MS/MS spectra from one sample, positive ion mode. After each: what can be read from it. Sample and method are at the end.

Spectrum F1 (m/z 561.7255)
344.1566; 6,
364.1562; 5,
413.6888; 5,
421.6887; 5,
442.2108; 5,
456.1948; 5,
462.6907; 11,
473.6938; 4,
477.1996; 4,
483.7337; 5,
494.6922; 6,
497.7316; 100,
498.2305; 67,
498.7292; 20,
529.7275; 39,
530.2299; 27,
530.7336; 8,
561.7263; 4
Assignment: Reads as inorganic or metal-containing ion. Confidence 0.80. Eluted at 6.1 min.

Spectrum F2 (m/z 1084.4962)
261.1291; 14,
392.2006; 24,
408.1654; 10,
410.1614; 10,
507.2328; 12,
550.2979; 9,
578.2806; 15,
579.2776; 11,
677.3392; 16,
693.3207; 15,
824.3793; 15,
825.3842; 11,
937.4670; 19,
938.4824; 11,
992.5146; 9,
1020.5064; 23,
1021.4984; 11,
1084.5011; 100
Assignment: Ion C55H74N9O10S2+, likely [M+H]+ of C55H73N9O10S2; structure open. Likely class: Carboxylic acids and derivatives. This scan alone may not settle the call. Confidence 0.72. Eluted at 6.1 min.
Structure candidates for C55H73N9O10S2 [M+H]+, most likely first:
  CC(C)CC1NC(=O)C(CC[S+](C)[O-])NC(=O)C(C(C)C)NC(=O)C(Cc2c[nH]c3ccccc23)NC(=O)C(Cc2ccccc2)NC(=O)C(Cc2ccccc2)NC(=O)C2CCCN2C(=O)C(CC[S+](C)[O-])NC1=O (0.19)
  Cyclolinopeptide F, CCC(C)C1NC(=O)C(CC[S+](C)[O-])NC(=O)C(C(C)C)NC(=O)C(Cc2c[nH]c3ccccc23)NC(=O)C(Cc2ccccc2)NC(=O)C(Cc2ccccc2)NC(=O)C2CCCN2C(=O)C(CC[S+](C)[O-])NC1=O (0.13)
  none of these (0.68)
Fragment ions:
  m/z 1084.5011 C55H74N9O10S2+ precursor
  m/z 1021.4984 C55H71N7O10S+•

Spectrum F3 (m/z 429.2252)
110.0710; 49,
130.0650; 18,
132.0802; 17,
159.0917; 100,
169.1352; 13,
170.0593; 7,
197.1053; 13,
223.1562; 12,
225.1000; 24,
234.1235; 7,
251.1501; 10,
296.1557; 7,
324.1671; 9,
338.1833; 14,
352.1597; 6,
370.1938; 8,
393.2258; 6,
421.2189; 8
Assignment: Fragments with one fitting formula: 159.0917 C10H11N2+, 130.0650 C9H8N+, 110.0710 C5H8N3+. Formula candidates: C21H29N6O4+ 0.24. Eluted at 3.8 min.

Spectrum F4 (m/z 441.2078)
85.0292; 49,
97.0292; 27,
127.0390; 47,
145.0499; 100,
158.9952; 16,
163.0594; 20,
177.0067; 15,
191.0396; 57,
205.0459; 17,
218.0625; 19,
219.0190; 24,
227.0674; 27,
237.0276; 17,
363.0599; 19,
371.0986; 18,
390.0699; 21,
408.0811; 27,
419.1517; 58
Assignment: Best ion formula, uncertain: C17H33N2O11+. Eluted at 0.8 min.

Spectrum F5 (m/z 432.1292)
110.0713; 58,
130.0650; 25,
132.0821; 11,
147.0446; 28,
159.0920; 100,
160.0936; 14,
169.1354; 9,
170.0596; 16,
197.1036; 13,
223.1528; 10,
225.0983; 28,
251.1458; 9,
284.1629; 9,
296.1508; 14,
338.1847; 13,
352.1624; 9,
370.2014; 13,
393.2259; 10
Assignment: Fragments with one fitting formula: 159.0920 C10H11N2+, 130.0650 C9H8N+, 110.0713 C5H8N3+. Eluted at 3.8 min.

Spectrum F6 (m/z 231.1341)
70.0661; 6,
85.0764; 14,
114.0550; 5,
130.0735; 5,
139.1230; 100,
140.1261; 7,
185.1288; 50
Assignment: [M+H]+ of C10H18N2O4; best candidate, uncertain: CC(C)C(NN1CCCC1C(=O)O)C(=O)O. Confidence 0.70. Eluted at 0.7 min.
Structure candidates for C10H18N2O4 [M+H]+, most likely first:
  CC(C)C(NN1CCCC1C(=O)O)C(=O)O (0.70)
  2-(1-carboxybutyldiazenyl)pentanoic acid, CCCC(N=NC(CCC)C(=O)O)C(=O)O (0.06)
  none of these (0.24)
Fragment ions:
  m/z 185.1288 C9H17N2O2+ (CH2O2 lost)
  m/z 139.1230 C8H15N2+ (C2H4O4 lost)
  m/z 114.0550 C5H8NO2+
  m/z 85.0764 C4H9N2+
  m/z 70.0661 C4H8N+

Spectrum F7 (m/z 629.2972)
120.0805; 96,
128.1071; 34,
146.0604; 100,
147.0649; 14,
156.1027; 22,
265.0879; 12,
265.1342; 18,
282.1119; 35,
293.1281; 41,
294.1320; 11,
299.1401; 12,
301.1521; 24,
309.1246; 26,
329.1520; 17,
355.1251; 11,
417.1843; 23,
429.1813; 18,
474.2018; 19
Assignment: Fragments with one fitting formula: 156.1027 C8H14NO2+, 128.1071 C7H14NO+, 120.0805 C8H10N+. Eluted at 5.3 min.

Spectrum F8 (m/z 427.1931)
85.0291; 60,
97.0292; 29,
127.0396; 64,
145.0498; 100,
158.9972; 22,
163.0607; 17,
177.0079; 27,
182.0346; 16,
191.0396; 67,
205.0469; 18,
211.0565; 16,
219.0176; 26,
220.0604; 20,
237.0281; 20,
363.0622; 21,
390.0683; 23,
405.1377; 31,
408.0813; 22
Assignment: Ion C16H31N2O11+, likely [M+NH4]+ of C16H27NO11; structure open. Likely class: Organooxygen compounds. Confidence 0.90. Eluted at 0.4 min.
Structure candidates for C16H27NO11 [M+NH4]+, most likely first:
  Linustatin, CC(C)(C#N)OC1OC(COC2OC(CO)C(O)C(O)C2O)C(O)C(O)C1O (0.26)
  CC(C)(C#N)OC1OC(CO)C(O)C(O)C1OC1OC(CO)C(O)C(O)C1O (0.03)
  none of these (0.71)
Fragment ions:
  m/z 220.0604 C11H10NO4+
  m/z 211.0565 C5H11N2O7+
  m/z 205.0469 C6H9N2O6+
  m/z 163.0607 C6H11O5+
  m/z 145.0498 C6H9O4+
  m/z 127.0396 C6H7O3+
  m/z 97.0292 C5H5O2+
  m/z 85.0291 C4H5O2+

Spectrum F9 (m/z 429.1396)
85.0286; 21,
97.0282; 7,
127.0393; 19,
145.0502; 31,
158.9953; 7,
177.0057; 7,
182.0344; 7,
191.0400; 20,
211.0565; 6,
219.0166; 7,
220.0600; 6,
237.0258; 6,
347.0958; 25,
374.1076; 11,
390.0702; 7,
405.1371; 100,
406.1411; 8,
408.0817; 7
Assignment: Fragments with one fitting formula: 145.0502 C6H9O4+, 127.0393 C6H7O3+, 97.0282 C5H5O2+, 85.0286 C4H5O2+. Eluted at 0.5 min.

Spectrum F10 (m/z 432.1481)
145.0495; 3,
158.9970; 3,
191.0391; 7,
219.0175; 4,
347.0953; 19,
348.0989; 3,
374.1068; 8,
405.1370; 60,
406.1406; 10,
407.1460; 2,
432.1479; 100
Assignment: Ion C16H27NNaO11+, likely [M+Na]+ of C16H27NO11; structure open. Likely class: Organooxygen compounds. Confidence 0.71. Eluted at 0.5 min.
Structure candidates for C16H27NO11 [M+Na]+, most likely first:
  Linustatin, CC(C)(C#N)OC1OC(COC2OC(CO)C(O)C(O)C2O)C(O)C(O)C1O (0.19)
  none of these (0.81)
Fragment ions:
  m/z 432.1479 C16H27NNaO11+ precursor
  m/z 405.1370 C15H26NaO11+ (HCN lost)
  m/z 374.1068 C13H21NNaO10+ (C3H6O lost)
  m/z 347.0953 C12H20NaO10+ (C4H7NO lost)
  m/z 145.0495 C6H9O4+

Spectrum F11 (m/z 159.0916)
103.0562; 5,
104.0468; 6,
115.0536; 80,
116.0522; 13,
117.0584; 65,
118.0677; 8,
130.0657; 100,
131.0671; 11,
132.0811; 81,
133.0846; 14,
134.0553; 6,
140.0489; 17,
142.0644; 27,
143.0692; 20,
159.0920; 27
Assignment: Best ion formula, uncertain: C10H11N2+. The call may need more than this one scan. Confidence 0.59. Eluted at 0.9 min.
Fragment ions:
  m/z 159.0920 C10H11N2+ precursor
  m/z 132.0811 C9H10N+ (HCN lost)
  m/z 130.0657 C9H8N+ (CH3N lost)
  m/z 117.0584 C8H7N+•
  m/z 115.0536 C9H7+ (CH4N2 lost)

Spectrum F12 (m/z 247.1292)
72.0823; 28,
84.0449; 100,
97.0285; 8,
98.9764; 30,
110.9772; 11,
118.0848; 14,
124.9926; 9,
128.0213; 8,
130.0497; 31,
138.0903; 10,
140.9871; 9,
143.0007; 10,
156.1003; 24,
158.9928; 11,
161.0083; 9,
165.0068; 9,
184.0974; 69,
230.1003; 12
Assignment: Best ion formula, uncertain: C10H19N2O5+. The call may need more than this one scan. Confidence 0.67. Eluted at 0.5 min.
Fragment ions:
  m/z 184.0974 C9H14NO3+ (CH5NO2 lost)
  m/z 130.0497 C5H8NO3+
  m/z 97.0285 C5H5O2+
  m/z 84.0449 C4H6NO+

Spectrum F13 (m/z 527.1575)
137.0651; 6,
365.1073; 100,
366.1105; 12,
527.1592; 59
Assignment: Best ion formula, uncertain: C18H32NaO16+. Confidence 0.51. Eluted at 3.7 min.
Structure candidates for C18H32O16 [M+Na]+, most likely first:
  Melezitose, OCC1OC(OC2C(O)C(CO)OC2(CO)OC2OC(CO)C(O)C(O)C2O)C(O)C(O)C1O (0.30)
  none of these (0.70)
Fragment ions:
  m/z 527.1592 C18H32NaO16+ precursor
  m/z 365.1073 C12H22NaO11+

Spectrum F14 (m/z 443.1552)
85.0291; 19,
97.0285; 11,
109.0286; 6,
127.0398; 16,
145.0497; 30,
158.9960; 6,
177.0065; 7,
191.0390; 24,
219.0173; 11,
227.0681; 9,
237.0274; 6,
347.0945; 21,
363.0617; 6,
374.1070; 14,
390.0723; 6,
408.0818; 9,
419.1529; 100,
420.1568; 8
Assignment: Fragments with one fitting formula: 145.0497 C6H9O4+, 109.0286 C6H5O2+, 97.0285 C5H5O2+, 85.0291 C4H5O2+. Eluted at 0.8 min.

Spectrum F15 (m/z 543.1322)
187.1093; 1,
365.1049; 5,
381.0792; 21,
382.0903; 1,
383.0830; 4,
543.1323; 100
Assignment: Mass differences fit C6H10O5 to 381.0792. Formula candidates: C21H28NaO15+ 0.44. Eluted at 0.3 min.

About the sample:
Source given for the study: food metagenome
Instrument: maXis
Preparation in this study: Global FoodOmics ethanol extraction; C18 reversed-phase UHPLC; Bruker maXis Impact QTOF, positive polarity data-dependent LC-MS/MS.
Sample: extract: ethanol; food type: Flax_seeds; setting: food; method: C18 RP-UHPLC, positive mode, Bruker maXis Impact; material: golden flaxseed
Study: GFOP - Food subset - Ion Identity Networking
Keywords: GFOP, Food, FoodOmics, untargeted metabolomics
